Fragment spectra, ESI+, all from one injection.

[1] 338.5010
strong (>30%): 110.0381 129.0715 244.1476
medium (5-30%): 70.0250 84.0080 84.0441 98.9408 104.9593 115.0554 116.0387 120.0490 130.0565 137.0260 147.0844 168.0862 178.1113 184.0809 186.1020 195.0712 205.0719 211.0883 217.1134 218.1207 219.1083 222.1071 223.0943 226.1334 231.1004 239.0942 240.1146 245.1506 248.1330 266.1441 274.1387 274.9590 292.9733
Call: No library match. Formula: undetermined. Small ions: 84.0441 C4H6NO+, 84.0080 C3H2NO2+. Often a marker: 84.0441 (glutamate or glutamine fragment); isomers are possible. Eluted at 305 s.

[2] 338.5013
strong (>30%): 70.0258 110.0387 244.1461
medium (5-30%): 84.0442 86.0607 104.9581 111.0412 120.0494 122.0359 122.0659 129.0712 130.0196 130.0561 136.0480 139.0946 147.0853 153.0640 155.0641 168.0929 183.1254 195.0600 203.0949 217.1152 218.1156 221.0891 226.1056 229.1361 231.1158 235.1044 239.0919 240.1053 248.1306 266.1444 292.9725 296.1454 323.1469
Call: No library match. Formula: undetermined. Small ions: 86.0607 C4H8NO+, 84.0442 C4H6NO+. Often a marker: 84.0442 (glutamate or glutamine fragment); isomers are possible. Eluted at 306 s.

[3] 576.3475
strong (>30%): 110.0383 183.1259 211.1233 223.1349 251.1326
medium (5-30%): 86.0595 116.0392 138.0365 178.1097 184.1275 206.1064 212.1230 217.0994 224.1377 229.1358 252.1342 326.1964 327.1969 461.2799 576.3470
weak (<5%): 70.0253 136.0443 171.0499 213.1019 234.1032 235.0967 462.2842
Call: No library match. Ranked ion formulas (unconfirmed): C31H50N3O5S+ 0.16. Small ions: 86.0595 C4H8NO+. Eluted at 332 s.

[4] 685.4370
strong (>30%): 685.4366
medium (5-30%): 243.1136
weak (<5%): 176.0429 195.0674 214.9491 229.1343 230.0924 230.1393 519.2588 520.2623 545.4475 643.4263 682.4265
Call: Best ion formula, uncertain: C42H63NaO4P+. This ion alone may not settle the call. Eluted at 393 s.

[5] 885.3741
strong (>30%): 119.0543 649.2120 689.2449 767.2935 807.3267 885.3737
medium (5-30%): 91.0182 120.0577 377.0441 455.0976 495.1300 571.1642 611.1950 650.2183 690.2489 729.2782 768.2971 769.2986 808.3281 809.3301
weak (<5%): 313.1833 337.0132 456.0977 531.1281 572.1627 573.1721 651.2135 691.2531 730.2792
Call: Best ion formula, uncertain: C42H61O20+. This ion alone may not settle the call. Eluted at 396 s.

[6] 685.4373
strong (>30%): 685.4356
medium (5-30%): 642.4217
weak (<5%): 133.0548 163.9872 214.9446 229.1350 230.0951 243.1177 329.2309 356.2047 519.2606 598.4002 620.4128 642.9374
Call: Best ion formula, uncertain: C42H63NaO4P+. This ion alone may not settle the call. Eluted at 397 s.

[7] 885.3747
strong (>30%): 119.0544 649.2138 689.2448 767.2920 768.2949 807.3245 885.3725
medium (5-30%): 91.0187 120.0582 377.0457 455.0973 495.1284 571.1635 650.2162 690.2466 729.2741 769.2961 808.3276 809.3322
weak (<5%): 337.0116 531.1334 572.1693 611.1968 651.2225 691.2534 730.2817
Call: Best ion formula, uncertain: C42H61O20+. This ion alone may not settle the call. Eluted at 398 s.

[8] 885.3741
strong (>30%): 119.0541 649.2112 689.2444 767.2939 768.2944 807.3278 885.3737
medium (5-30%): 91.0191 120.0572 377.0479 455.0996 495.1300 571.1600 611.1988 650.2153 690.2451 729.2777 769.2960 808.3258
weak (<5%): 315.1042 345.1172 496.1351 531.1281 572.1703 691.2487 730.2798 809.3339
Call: Best ion formula, uncertain: C42H61O20+. This ion alone may not settle the call. Eluted at 399 s.

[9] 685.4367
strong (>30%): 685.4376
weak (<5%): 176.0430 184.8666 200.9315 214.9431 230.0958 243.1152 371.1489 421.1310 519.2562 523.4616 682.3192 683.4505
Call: Best ion formula, uncertain: C42H63NaO4P+. This ion alone may not settle the call. Eluted at 410 s.

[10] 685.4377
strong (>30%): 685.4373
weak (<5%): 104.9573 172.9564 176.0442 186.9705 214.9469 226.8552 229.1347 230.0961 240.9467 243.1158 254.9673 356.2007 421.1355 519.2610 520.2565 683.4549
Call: Best ion formula, uncertain: C42H63NaO4P+. This ion alone may not settle the call. Eluted at 413 s.

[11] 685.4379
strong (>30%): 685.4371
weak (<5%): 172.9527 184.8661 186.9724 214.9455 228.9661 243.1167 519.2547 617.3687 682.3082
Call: Best ion formula, uncertain: C42H63NaO4P+. This ion alone may not settle the call. Eluted at 416 s.

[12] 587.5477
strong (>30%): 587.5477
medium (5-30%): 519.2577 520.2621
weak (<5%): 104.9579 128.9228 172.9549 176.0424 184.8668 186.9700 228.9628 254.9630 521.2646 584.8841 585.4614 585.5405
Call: Reads as inorganic or metal-containing ion. A better scan would help confirm this. Eluted at 420 s.

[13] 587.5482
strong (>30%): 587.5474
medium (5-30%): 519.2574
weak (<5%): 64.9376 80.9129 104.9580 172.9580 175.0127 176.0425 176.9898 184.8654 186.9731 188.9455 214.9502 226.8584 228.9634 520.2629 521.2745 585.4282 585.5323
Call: Reads as inorganic or metal-containing ion. A better scan would help confirm this. Eluted at 423 s.

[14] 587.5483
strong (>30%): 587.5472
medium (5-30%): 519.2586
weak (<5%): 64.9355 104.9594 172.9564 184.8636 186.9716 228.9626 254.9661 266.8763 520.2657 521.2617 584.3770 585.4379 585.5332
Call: Reads as inorganic or metal-containing ion. A better scan would help confirm this. Eluted at 424 s.

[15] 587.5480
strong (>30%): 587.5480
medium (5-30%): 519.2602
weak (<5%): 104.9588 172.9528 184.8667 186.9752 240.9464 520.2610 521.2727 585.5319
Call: Reads as inorganic or metal-containing ion. A better scan would help confirm this. Eluted at 427 s.

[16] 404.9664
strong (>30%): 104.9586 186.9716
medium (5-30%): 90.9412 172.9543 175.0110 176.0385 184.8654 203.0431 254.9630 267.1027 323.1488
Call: Reads as inorganic or metal-containing ion. Eluted at 470 s.

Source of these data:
Organism: Paenibacillus
Acquired on: impact HD
Study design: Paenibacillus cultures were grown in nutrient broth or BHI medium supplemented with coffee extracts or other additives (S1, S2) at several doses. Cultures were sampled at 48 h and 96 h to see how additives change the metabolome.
Treatment: coffee extract
Material: bacterial culture extract
Medium: BHI
Time: 48 h
Dataset: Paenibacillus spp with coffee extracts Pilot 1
Tags: Paenibacillus, Coffee
MassIVE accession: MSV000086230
